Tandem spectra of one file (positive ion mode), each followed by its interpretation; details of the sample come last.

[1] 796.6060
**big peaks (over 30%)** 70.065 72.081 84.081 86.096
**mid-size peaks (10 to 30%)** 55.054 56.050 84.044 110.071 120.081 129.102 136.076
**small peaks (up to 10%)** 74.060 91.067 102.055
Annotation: Low-mass fragments fit 136.076 C8H10NO+, 129.102 C6H13N2O+, 120.081 C8H10N+, 110.071 C5H8N3+, 102.055 C4H8NO2+, 86.096 C5H12N+, 84.081 C5H10N+, 84.044 C4H6NO+, 74.060 C3H8NO+, 72.081 C4H10N+, 70.065 C4H8N+, 56.050 C3H6N+, 55.054 C4H7+. Observed at 5.2 min.

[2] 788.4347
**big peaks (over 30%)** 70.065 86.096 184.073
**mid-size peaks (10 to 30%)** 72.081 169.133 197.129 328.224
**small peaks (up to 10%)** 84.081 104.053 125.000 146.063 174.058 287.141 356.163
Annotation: Low-mass fragments fit 169.133 C9H17N2O+, 86.096 C5H12N+, 84.081 C5H10N+, 72.081 C4H10N+, 70.065 C4H8N+. Observed at 5.2 min.

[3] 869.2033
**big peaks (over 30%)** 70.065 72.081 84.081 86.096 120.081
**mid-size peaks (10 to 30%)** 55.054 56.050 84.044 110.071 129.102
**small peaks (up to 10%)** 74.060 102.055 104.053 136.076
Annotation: Low-mass fragments fit 136.076 C8H10NO+, 129.102 C6H13N2O+, 120.081 C8H10N+, 110.071 C5H8N3+, 102.055 C4H8NO2+, 86.096 C5H12N+, 84.081 C5H10N+, 84.044 C4H6NO+, 74.060 C3H8NO+, 72.081 C4H10N+, 70.065 C4H8N+, 56.050 C3H6N+, 55.054 C4H7+. Observed at 5.2 min.

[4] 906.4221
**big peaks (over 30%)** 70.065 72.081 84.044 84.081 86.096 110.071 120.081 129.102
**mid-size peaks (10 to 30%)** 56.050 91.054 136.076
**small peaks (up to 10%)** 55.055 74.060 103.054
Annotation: Low-mass fragments fit 136.076 C8H10NO+, 129.102 C6H13N2O+, 120.081 C8H10N+, 110.071 C5H8N3+, 103.054 C8H7+, 91.054 C7H7+, 86.096 C5H12N+, 84.081 C5H10N+, 84.044 C4H6NO+, 74.060 C3H8NO+, 72.081 C4H10N+, 70.065 C4H8N+, 56.050 C3H6N+, 55.055 C4H7+. Observed at 5.3 min.

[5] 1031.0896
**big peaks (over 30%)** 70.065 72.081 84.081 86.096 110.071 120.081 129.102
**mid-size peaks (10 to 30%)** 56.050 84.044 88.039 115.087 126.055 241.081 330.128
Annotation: Low-mass fragments fit 129.102 C6H13N2O+, 126.055 C6H8NO2+, 120.081 C8H10N+, 115.087 C5H11N2O+, 110.071 C5H8N3+, 88.039 C3H6NO2+, 86.096 C5H12N+, 84.081 C5H10N+, 84.044 C4H6NO+, 72.081 C4H10N+, 70.065 C4H8N+, 56.050 C3H6N+. Observed at 5.3 min.

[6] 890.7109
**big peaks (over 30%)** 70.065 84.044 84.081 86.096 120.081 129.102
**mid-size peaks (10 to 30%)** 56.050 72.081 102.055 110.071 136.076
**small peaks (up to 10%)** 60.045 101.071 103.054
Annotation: Low-mass fragments fit 136.076 C8H10NO+, 129.102 C6H13N2O+, 120.081 C8H10N+, 110.071 C5H8N3+, 103.054 C8H7+, 102.055 C4H8NO2+, 101.071 C4H9N2O+, 86.096 C5H12N+, 84.081 C5H10N+, 84.044 C4H6NO+, 72.081 C4H10N+, 70.065 C4H8N+, 60.045 C2H6NO+, 56.050 C3H6N+. Observed at 5.3 min.

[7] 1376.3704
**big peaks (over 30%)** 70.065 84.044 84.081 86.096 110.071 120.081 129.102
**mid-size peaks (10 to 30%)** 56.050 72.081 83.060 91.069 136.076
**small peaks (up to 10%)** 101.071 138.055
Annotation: Low-mass fragments fit 138.055 C7H8NO2+, 136.076 C8H10NO+, 129.102 C6H13N2O+, 120.081 C8H10N+, 110.071 C5H8N3+, 101.071 C4H9N2O+, 86.096 C5H12N+, 84.081 C5H10N+, 84.044 C4H6NO+, 83.060 C4H7N2+, 72.081 C4H10N+, 70.065 C4H8N+, 56.050 C3H6N+. Observed at 5.3 min.

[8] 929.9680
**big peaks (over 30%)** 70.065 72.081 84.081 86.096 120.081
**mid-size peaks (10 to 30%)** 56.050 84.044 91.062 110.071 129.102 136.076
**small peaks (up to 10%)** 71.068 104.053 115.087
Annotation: Low-mass fragments fit 136.076 C8H10NO+, 129.102 C6H13N2O+, 120.081 C8H10N+, 115.087 C5H11N2O+, 110.071 C5H8N3+, 86.096 C5H12N+, 84.081 C5H10N+, 84.044 C4H6NO+, 72.081 C4H10N+, 70.065 C4H8N+, 56.050 C3H6N+. Observed at 5.3 min.

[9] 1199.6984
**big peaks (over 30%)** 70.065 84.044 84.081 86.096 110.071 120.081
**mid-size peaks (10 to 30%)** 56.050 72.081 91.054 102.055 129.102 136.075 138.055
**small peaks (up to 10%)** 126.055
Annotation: Low-mass fragments fit 138.055 C7H8NO2+, 136.075 C8H10NO+, 129.102 C6H13N2O+, 126.055 C6H8NO2+, 120.081 C8H10N+, 110.071 C5H8N3+, 102.055 C4H8NO2+, 91.054 C7H7+, 86.096 C5H12N+, 84.081 C5H10N+, 84.044 C4H6NO+, 72.081 C4H10N+, 70.065 C4H8N+, 56.050 C3H6N+. Observed at 5.3 min.

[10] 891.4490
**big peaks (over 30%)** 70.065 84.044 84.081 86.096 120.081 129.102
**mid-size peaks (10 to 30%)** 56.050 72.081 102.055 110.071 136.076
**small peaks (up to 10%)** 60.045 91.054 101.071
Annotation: Low-mass fragments fit 136.076 C8H10NO+, 129.102 C6H13N2O+, 120.081 C8H10N+, 110.071 C5H8N3+, 102.055 C4H8NO2+, 101.071 C4H9N2O+, 91.054 C7H7+, 86.096 C5H12N+, 84.081 C5H10N+, 84.044 C4H6NO+, 72.081 C4H10N+, 70.065 C4H8N+, 60.045 C2H6NO+, 56.050 C3H6N+. Observed at 5.4 min.

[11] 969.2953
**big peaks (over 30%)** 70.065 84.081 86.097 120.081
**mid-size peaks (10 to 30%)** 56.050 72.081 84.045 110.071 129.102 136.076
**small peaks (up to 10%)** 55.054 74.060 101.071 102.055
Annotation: Low-mass fragments fit 136.076 C8H10NO+, 129.102 C6H13N2O+, 120.081 C8H10N+, 110.071 C5H8N3+, 102.055 C4H8NO2+, 101.071 C4H9N2O+, 86.097 C5H12N+, 84.081 C5H10N+, 84.045 C4H6NO+, 74.060 C3H8NO+, 72.081 C4H10N+, 70.065 C4H8N+, 56.050 C3H6N+, 55.054 C4H7+. Observed at 5.4 min.

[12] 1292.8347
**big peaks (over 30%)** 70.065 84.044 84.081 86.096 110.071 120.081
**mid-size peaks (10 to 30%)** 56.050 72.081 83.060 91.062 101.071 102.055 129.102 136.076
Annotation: Low-mass fragments fit 136.076 C8H10NO+, 129.102 C6H13N2O+, 120.081 C8H10N+, 110.071 C5H8N3+, 102.055 C4H8NO2+, 101.071 C4H9N2O+, 86.096 C5H12N+, 84.081 C5H10N+, 84.044 C4H6NO+, 83.060 C4H7N2+, 72.081 C4H10N+, 70.065 C4H8N+, 56.050 C3H6N+. Observed at 5.4 min.

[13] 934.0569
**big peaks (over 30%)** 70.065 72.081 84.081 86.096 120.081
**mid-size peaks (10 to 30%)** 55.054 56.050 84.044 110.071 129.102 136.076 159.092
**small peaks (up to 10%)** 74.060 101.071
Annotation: Low-mass fragments fit 159.092 C10H11N2+, 136.076 C8H10NO+, 120.081 C8H10N+, 110.071 C5H8N3+, 101.071 C4H9N2O+, 86.096 C5H12N+, 84.081 C5H10N+, 84.044 C4H6NO+, 74.060 C3H8NO+, 72.081 C4H10N+, 70.065 C4H8N+, 56.050 C3H6N+, 55.054 C4H7+. Observed at 5.4 min.

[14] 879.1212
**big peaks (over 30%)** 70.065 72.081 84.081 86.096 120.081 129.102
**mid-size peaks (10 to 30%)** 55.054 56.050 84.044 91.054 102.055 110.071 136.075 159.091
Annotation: Low-mass fragments fit 159.091 C10H11N2+, 136.075 C8H10NO+, 129.102 C6H13N2O+, 120.081 C8H10N+, 110.071 C5H8N3+, 102.055 C4H8NO2+, 91.054 C7H7+, 86.096 C5H12N+, 84.081 C5H10N+, 84.044 C4H6NO+, 72.081 C4H10N+, 70.065 C4H8N+, 56.050 C3H6N+, 55.054 C4H7+. Observed at 5.4 min.

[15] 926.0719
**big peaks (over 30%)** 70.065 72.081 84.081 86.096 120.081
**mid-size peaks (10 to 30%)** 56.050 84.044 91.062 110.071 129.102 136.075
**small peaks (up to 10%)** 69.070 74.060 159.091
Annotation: Low-mass fragments fit 136.075 C8H10NO+, 129.102 C6H13N2O+, 120.081 C8H10N+, 110.071 C5H8N3+, 86.096 C5H12N+, 84.081 C5H10N+, 84.044 C4H6NO+, 74.060 C3H8NO+, 72.081 C4H10N+, 70.065 C4H8N+, 69.070 C5H9+, 56.050 C3H6N+. Observed at 5.4 min.

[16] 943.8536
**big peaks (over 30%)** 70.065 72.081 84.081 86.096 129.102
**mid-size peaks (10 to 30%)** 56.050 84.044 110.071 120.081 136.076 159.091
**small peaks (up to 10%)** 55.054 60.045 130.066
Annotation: Low-mass fragments fit 159.091 C10H11N2+, 136.076 C8H10NO+, 129.102 C6H13N2O+, 120.081 C8H10N+, 110.071 C5H8N3+, 86.096 C5H12N+, 84.081 C5H10N+, 84.044 C4H6NO+, 72.081 C4H10N+, 70.065 C4H8N+, 60.045 C2H6NO+, 56.050 C3H6N+, 55.054 C4H7+. Observed at 5.5 min.

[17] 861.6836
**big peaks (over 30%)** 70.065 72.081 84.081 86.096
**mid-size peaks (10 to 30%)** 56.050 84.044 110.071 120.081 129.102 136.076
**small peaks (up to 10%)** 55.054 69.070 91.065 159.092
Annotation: Low-mass fragments fit 159.092 C10H11N2+, 136.076 C8H10NO+, 129.102 C6H13N2O+, 120.081 C8H10N+, 110.071 C5H8N3+, 86.096 C5H12N+, 84.081 C5H10N+, 84.044 C4H6NO+, 72.081 C4H10N+, 70.065 C4H8N+, 69.070 C5H9+, 56.050 C3H6N+, 55.054 C4H7+. Observed at 5.5 min.

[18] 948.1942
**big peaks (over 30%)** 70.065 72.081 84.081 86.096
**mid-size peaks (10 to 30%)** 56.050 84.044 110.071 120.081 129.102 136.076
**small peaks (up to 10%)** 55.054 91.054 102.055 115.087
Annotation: Low-mass fragments fit 136.076 C8H10NO+, 129.102 C6H13N2O+, 120.081 C8H10N+, 115.087 C5H11N2O+, 110.071 C5H8N3+, 102.055 C4H8NO2+, 91.054 C7H7+, 86.096 C5H12N+, 84.081 C5H10N+, 84.044 C4H6NO+, 72.081 C4H10N+, 70.065 C4H8N+, 56.050 C3H6N+, 55.054 C4H7+. Observed at 5.5 min.

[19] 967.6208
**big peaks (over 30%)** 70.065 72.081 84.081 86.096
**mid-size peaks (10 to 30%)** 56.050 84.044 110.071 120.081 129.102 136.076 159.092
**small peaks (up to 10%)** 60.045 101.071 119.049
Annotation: Low-mass fragments fit 159.092 C10H11N2+, 136.076 C8H10NO+, 129.102 C6H13N2O+, 120.081 C8H10N+, 110.071 C5H8N3+, 101.071 C4H9N2O+, 86.096 C5H12N+, 84.081 C5H10N+, 84.044 C4H6NO+, 72.081 C4H10N+, 70.065 C4H8N+, 60.045 C2H6NO+, 56.050 C3H6N+. Observed at 5.5 min.

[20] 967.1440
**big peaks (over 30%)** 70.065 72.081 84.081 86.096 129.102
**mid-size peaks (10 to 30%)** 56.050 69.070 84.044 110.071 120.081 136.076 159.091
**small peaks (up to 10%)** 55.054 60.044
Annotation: Low-mass fragments fit 159.091 C10H11N2+, 136.076 C8H10NO+, 129.102 C6H13N2O+, 120.081 C8H10N+, 110.071 C5H8N3+, 86.096 C5H12N+, 84.081 C5H10N+, 84.044 C4H6NO+, 72.081 C4H10N+, 70.065 C4H8N+, 69.070 C5H9+, 60.044 C2H6NO+, 56.050 C3H6N+, 55.054 C4H7+. Observed at 5.5 min.

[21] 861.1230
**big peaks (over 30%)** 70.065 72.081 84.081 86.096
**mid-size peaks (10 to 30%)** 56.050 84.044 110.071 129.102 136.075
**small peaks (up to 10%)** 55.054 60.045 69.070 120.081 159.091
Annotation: Low-mass fragments fit 159.091 C10H11N2+, 136.075 C8H10NO+, 129.102 C6H13N2O+, 120.081 C8H10N+, 110.071 C5H8N3+, 86.096 C5H12N+, 84.081 C5H10N+, 84.044 C4H6NO+, 72.081 C4H10N+, 70.065 C4H8N+, 69.070 C5H9+, 60.045 C2H6NO+, 56.050 C3H6N+, 55.054 C4H7+. Observed at 5.5 min.

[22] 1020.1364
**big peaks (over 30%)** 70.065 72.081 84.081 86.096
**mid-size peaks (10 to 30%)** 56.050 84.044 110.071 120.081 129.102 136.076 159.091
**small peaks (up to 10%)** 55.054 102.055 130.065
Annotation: Low-mass fragments fit 159.091 C10H11N2+, 136.076 C8H10NO+, 130.065 C9H8N+, 129.102 C6H13N2O+, 120.081 C8H10N+, 110.071 C5H8N3+, 102.055 C4H8NO2+, 86.096 C5H12N+, 84.081 C5H10N+, 84.044 C4H6NO+, 72.081 C4H10N+, 70.065 C4H8N+, 56.050 C3H6N+, 55.054 C4H7+. Observed at 5.5 min.

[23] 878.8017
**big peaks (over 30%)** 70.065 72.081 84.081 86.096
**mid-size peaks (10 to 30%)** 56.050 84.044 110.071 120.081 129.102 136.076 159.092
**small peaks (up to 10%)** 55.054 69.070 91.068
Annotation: Low-mass fragments fit 159.092 C10H11N2+, 136.076 C8H10NO+, 129.102 C6H13N2O+, 120.081 C8H10N+, 110.071 C5H8N3+, 86.096 C5H12N+, 84.081 C5H10N+, 84.044 C4H6NO+, 72.081 C4H10N+, 70.065 C4H8N+, 69.070 C5H9+, 56.050 C3H6N+, 55.054 C4H7+. Observed at 5.5 min.

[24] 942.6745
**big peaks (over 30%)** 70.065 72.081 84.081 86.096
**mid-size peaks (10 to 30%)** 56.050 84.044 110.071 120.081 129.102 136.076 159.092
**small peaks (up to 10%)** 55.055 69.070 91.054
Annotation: Low-mass fragments fit 159.092 C10H11N2+, 136.076 C8H10NO+, 129.102 C6H13N2O+, 120.081 C8H10N+, 110.071 C5H8N3+, 91.054 C7H7+, 86.096 C5H12N+, 84.081 C5H10N+, 84.044 C4H6NO+, 72.081 C4H10N+, 70.065 C4H8N+, 69.070 C5H9+, 56.050 C3H6N+, 55.055 C4H7+. Observed at 5.6 min.

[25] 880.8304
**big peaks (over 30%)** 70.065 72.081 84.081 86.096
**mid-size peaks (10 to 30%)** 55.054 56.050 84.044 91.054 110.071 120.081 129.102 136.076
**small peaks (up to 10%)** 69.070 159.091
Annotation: Low-mass fragments fit 159.091 C10H11N2+, 136.076 C8H10NO+, 129.102 C6H13N2O+, 120.081 C8H10N+, 110.071 C5H8N3+, 91.054 C7H7+, 86.096 C5H12N+, 84.081 C5H10N+, 84.044 C4H6NO+, 72.081 C4H10N+, 70.065 C4H8N+, 69.070 C5H9+, 56.050 C3H6N+, 55.054 C4H7+. Observed at 5.6 min.

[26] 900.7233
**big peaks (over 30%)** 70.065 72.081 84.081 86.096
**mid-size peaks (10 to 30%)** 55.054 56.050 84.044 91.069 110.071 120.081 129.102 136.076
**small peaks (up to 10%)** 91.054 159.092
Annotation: Low-mass fragments fit 159.092 C10H11N2+, 136.076 C8H10NO+, 129.102 C6H13N2O+, 120.081 C8H10N+, 110.071 C5H8N3+, 91.054 C7H7+, 86.096 C5H12N+, 84.081 C5H10N+, 84.044 C4H6NO+, 72.081 C4H10N+, 70.065 C4H8N+, 56.050 C3H6N+, 55.054 C4H7+. Observed at 5.6 min.

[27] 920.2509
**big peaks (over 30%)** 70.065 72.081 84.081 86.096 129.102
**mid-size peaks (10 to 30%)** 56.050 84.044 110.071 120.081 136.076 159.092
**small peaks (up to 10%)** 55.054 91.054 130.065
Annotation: Low-mass fragments fit 159.092 C10H11N2+, 136.076 C8H10NO+, 130.065 C9H8N+, 129.102 C6H13N2O+, 120.081 C8H10N+, 110.071 C5H8N3+, 91.054 C7H7+, 86.096 C5H12N+, 84.081 C5H10N+, 84.044 C4H6NO+, 72.081 C4H10N+, 70.065 C4H8N+, 56.050 C3H6N+, 55.054 C4H7+. Observed at 5.6 min.

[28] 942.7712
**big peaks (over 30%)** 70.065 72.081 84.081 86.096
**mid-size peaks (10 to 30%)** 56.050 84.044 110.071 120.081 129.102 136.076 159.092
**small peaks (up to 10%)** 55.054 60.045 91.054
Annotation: Low-mass fragments fit 159.092 C10H11N2+, 136.076 C8H10NO+, 129.102 C6H13N2O+, 120.081 C8H10N+, 110.071 C5H8N3+, 91.054 C7H7+, 86.096 C5H12N+, 84.081 C5H10N+, 84.044 C4H6NO+, 72.081 C4H10N+, 70.065 C4H8N+, 60.045 C2H6NO+, 56.050 C3H6N+, 55.054 C4H7+. Observed at 5.6 min.

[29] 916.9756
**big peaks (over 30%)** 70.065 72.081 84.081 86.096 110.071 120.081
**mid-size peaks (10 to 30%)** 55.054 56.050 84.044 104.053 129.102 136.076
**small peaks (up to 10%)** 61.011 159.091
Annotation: Low-mass fragments fit 159.091 C10H11N2+, 136.076 C8H10NO+, 129.102 C6H13N2O+, 120.081 C8H10N+, 110.071 C5H8N3+, 86.096 C5H12N+, 84.081 C5H10N+, 84.044 C4H6NO+, 72.081 C4H10N+, 70.065 C4H8N+, 56.050 C3H6N+, 55.054 C4H7+. Observed at 5.6 min.

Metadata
Sample origin: Mus musculus
Instrument: Q Exactive
Extract: 70% methanol
Material: kidney
Genotype: wild type
Study: BAAT knockout mouse metabolome
Tags: Mouse, bile acid, BAAT
